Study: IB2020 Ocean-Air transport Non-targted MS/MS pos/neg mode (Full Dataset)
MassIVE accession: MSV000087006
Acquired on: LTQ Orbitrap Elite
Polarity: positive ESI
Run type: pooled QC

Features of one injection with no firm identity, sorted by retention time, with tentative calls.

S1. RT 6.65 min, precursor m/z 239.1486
(89.0588 1000) (C4H9O2+)
(133.0849 641) (C6H13O3+)
(239.1451 218) (C10H23O6+ (precursor))
(221.1155 97)
(177.1109 66) (C8H17O4+)
(107.0691 62) (C4H11O3+)
(151.0949 62) (C6H15O4+)
(193.1211 50)
(193.0854 49)
(207.1006 43)
Annotation: [M+H]+ of C10H22O6; best candidate, uncertain: pentaethylene glycol, OCCOCCOCCOCCOCCO. Estimated probability 0.60.
Structure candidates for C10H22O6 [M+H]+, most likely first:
  pentaethylene glycol, OCCOCCOCCOCCOCCO 0.60
  something else 0.40

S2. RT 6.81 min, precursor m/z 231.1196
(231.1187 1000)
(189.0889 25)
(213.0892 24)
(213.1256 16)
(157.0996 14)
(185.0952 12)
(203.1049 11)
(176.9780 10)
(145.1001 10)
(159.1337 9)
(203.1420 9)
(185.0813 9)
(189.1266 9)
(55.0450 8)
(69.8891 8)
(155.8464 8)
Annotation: Ion formula C9H20NaO5+; adduct and structure open. This ion alone may not settle the call.

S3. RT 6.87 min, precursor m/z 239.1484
(89.0590 1000) (C4H9O2+)
(133.0851 648) (C6H13O3+)
(239.1449 232) (C10H23O6+ (precursor))
(221.1162 98)
(177.1106 73) (C8H17O4+)
(179.1063 72)
(195.1206 59) (C8H19O5+)
(151.0955 59) (C6H15O4+)
(107.0694 56) (C4H11O3+)
Annotation: [M+H]+ of C10H22O6; best candidate, uncertain: pentaethylene glycol, OCCOCCOCCOCCOCCO. Estimated probability 0.61.
Structure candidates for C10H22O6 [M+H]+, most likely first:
  pentaethylene glycol, OCCOCCOCCOCCOCCO 0.61
  something else 0.39
